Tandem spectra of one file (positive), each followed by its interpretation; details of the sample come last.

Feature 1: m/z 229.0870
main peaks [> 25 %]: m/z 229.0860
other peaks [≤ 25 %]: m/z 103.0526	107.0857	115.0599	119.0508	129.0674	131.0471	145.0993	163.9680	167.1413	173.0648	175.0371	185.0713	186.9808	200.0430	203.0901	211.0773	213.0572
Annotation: Ion C14H13O3+, likely [M+H]+ of C14H12O3; structure open. Eluted at 12.2 min.

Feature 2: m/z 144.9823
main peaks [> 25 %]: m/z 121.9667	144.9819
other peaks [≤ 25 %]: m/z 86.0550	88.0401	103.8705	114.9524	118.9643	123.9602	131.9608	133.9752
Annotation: Likely inorganic or metal-containing ion. Estimated probability 0.80. Eluted at 12.2 min.

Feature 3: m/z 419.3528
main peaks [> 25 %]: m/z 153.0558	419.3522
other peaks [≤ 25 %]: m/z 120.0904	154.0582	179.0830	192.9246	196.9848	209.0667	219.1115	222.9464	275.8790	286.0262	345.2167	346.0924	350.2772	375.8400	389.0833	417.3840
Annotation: Tentative composition C27H47O3+. Eluted at 12.3 min.

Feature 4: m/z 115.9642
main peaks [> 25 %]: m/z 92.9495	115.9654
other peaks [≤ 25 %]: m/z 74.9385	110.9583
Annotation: Likely inorganic or metal-containing ion. Estimated probability 0.80. Eluted at 12.4 min.

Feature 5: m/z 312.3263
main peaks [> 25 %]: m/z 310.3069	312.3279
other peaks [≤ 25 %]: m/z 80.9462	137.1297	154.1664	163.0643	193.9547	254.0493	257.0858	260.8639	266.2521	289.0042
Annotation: Tentative composition C20H42NO+. Eluted at 12.4 min.

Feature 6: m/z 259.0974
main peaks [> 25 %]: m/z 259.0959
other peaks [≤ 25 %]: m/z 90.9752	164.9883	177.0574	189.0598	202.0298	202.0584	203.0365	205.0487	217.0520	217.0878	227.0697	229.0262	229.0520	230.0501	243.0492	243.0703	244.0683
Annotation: Tentative composition C15H15O4+. Eluted at 12.5 min.

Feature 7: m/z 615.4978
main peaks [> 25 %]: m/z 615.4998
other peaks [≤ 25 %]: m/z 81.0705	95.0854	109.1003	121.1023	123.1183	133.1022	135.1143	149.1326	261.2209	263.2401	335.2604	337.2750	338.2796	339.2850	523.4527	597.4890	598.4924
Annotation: Ion C39H67O5+, likely [M+H]+ of C39H66O5; structure open. A better scan would help confirm this. Estimated probability 0.77. Eluted at 12.5 min.
Peak assignments: 615.4998 C39H67O5+ precursor | 597.4890 C39H65O4+ | 523.4527 C36H59O2+ | 337.2750 C21H37O3+ | 261.2209 C18H29O+ | 149.1326 C11H17+ | 109.1003 C8H13+ | 95.0854 C7H11+ | 81.0705 C6H9+

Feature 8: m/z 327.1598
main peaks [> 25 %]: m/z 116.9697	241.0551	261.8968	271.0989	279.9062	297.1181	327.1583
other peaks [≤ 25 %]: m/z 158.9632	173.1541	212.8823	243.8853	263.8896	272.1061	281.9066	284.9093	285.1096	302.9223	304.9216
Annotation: Tentative composition C20H23O4+. Much of the strong signal is not assigned to this ion. Eluted at 12.6 min.

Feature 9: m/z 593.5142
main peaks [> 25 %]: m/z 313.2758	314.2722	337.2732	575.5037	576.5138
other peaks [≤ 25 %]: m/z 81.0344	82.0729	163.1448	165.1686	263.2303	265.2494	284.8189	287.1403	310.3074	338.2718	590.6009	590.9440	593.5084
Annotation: Composition C37H69O5+; not identified further. Eluted at 12.7 min.

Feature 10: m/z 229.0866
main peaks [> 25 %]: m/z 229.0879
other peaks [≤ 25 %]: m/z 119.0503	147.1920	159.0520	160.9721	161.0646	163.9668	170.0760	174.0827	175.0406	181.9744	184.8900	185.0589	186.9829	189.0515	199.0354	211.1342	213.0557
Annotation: No annotation. Eluted at 12.7 min.

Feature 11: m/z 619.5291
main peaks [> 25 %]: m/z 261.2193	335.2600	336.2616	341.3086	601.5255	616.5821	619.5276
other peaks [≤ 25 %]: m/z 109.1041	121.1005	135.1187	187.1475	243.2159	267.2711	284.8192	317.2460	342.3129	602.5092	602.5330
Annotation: Composition C39H71O5+; not identified further. A better scan would help confirm this. Eluted at 12.9 min.

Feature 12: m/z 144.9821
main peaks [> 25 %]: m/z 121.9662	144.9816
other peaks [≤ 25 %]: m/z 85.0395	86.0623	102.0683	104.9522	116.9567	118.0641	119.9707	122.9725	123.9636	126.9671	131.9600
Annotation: Likely inorganic or metal-containing ion. Estimated probability 0.80. Eluted at 12.9 min.

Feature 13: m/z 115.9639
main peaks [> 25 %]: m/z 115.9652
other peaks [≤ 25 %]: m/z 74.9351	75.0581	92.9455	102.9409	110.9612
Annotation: Likely inorganic or metal-containing ion. Estimated probability 0.80. Eluted at 13.0 min.

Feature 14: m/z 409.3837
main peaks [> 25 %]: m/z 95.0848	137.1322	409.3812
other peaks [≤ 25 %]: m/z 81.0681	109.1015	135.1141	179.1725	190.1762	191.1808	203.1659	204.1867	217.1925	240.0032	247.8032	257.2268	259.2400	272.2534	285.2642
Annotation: Tentative composition C30H49+. Eluted at 13.0 min.

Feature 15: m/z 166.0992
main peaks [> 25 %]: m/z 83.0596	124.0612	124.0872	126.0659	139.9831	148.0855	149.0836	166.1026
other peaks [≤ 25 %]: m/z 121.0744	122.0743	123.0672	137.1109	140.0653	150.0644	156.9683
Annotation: Neutral losses: C2H2O to 124.0872. Eluted at 13.0 min.

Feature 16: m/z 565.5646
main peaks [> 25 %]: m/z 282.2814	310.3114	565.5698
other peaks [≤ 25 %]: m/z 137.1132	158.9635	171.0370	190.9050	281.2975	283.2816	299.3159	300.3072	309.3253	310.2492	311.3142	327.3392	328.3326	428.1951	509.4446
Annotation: Composition C36H73N2O2+; not identified further. A better scan would help confirm this. Eluted at 13.0 min.

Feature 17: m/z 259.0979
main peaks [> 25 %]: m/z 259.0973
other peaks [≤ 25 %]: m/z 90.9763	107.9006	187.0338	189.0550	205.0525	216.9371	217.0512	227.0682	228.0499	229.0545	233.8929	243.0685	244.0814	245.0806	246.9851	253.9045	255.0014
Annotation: Composition C15H15O4+; not identified further. A better scan would help confirm this. Eluted at 13.1 min.

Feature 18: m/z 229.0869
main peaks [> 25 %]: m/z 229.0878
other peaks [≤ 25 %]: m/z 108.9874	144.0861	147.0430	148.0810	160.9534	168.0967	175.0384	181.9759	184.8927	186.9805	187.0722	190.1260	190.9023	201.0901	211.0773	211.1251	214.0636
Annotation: Neutral losses: CO to 201.0901. Eluted at 13.2 min.

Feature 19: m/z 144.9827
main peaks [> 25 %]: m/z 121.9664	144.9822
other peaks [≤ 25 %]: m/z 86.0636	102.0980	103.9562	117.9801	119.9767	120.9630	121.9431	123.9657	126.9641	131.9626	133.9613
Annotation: Likely inorganic or metal-containing ion. Estimated probability 0.80. Eluted at 13.4 min.

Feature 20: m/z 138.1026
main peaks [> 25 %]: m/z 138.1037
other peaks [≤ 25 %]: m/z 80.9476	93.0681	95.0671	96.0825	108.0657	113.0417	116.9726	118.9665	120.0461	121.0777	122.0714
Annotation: Tentative composition C7H12N3+. Eluted at 13.5 min.

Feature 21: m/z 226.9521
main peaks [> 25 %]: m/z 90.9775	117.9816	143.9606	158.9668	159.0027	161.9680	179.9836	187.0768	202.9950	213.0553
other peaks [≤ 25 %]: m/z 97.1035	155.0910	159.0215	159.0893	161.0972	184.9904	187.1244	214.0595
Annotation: Likely inorganic or metal-containing ion. A better scan would help confirm this. Estimated probability 0.78. Eluted at 13.6 min.

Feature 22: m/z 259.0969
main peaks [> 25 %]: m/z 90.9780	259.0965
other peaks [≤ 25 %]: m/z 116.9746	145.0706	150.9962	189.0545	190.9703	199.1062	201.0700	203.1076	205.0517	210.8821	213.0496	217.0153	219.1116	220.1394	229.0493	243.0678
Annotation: Tentative composition C15H15O4+. Eluted at 13.6 min.

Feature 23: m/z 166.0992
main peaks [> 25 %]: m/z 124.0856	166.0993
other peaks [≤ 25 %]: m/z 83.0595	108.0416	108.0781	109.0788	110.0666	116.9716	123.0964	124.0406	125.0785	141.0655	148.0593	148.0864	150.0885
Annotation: No annotation. Eluted at 13.9 min.

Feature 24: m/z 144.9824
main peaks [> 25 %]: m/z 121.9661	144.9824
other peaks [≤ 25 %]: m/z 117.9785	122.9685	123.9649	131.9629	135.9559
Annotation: Likely inorganic or metal-containing ion. Estimated probability 0.80. Eluted at 13.9 min.

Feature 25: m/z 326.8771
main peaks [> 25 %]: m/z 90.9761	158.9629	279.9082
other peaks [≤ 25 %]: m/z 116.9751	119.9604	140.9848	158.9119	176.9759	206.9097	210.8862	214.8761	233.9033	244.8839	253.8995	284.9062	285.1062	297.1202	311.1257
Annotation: Reads as salt cluster ion (C2H6O6Cl2Na4K+). A better scan would help confirm this. Estimated probability 0.93. Eluted at 13.9 min.

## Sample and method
Species: Citrus sinensis
Acquired on: maXis 4G
Preparation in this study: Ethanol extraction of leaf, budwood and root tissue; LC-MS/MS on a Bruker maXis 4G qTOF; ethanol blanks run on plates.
Extract: ethanol
Material: Leaf
Genotype: rootstock Swingle
Setting: orchard grove
Strain: Hamlin scion
Disease rating: 1
Dataset: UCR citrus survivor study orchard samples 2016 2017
